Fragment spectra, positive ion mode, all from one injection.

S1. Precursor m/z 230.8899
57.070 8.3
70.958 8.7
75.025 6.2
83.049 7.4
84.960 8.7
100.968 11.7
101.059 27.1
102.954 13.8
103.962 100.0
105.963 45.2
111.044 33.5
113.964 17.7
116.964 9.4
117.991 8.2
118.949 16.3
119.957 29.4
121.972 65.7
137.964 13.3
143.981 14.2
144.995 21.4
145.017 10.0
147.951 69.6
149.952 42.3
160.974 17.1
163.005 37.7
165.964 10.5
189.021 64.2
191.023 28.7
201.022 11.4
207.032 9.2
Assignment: Unassigned. It comes off at 863 s.

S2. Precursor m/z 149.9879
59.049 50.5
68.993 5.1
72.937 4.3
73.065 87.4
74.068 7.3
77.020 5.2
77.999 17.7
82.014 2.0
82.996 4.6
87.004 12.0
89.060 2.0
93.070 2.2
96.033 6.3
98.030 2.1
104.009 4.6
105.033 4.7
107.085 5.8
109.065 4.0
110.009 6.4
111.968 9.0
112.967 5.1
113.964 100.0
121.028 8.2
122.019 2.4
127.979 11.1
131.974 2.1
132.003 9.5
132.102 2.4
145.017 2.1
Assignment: No annotation. It comes off at 865 s.

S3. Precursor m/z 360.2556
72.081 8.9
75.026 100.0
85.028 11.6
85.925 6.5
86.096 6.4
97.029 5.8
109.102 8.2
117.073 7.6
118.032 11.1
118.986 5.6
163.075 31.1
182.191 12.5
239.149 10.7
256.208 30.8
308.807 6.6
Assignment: Formula candidates: C19H38NO3S+ (score 0.66, explains 81%). Top candidate: [M+H]+ of C19H37NO3S. Under C19H38NO3S+: fragments: 256.208 C15H30NS+, 182.191 C12H24N+, 163.075 C10H11O2+, 118.032 C4H8NOS+, 117.073 C6H13S+, 109.102 C8H13+, 97.029 C5H5O2+, 86.096 C5H12N+, 85.028 C4H5O2+, 75.026 C3H7S+, 72.081 C4H10N+. It comes off at 865 s.

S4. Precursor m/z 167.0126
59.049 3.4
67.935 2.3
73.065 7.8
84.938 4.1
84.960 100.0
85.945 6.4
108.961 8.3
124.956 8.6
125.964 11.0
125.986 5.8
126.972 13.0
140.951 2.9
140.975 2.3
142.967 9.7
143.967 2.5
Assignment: Likely inorganic or metal-containing ion. It comes off at 871 s.

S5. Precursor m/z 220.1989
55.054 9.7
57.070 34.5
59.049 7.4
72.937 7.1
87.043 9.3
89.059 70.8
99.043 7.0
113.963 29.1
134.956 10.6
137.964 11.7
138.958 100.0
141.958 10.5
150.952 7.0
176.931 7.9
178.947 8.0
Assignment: Not annotated. It comes off at 872 s.

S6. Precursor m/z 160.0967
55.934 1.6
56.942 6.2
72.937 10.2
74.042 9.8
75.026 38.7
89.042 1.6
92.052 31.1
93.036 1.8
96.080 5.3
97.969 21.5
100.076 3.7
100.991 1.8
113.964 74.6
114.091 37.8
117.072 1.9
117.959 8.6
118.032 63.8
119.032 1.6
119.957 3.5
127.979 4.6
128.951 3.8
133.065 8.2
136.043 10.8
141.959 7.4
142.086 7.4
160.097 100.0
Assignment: C7H14NO3+; most likely C7H13NO3 as [M+H]+. No structure assigned. Some main peaks are unassigned, so the spectrum may be mixed. It comes off at 874 s.

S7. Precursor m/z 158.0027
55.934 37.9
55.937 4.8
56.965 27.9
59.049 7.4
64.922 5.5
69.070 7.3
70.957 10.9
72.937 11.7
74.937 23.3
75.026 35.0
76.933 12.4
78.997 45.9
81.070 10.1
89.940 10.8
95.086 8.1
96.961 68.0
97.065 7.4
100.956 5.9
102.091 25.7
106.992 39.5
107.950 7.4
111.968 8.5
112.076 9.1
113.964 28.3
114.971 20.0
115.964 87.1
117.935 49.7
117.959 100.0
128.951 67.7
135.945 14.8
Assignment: Likely inorganic or metal-containing ion. It comes off at 875 s.

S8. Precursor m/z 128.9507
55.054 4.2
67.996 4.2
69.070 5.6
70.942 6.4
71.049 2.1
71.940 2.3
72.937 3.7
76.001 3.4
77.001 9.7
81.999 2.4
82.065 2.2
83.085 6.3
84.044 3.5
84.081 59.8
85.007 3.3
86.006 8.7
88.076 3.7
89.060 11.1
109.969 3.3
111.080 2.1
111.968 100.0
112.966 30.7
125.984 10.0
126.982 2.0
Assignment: Unknown. It comes off at 879 s.

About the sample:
Organisms in the study include: Bacteria, Fungi
Mass spectrometer: Q Exactive Plus
Preparation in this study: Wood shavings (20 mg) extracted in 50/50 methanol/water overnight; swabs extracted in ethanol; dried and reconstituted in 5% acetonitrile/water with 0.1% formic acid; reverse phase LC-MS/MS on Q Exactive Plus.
Sample metadata: material: wood shavings extract; extract: 50% methanol soak; method: reverse phase LC-MS/MS, Q Exactive Plus
Title: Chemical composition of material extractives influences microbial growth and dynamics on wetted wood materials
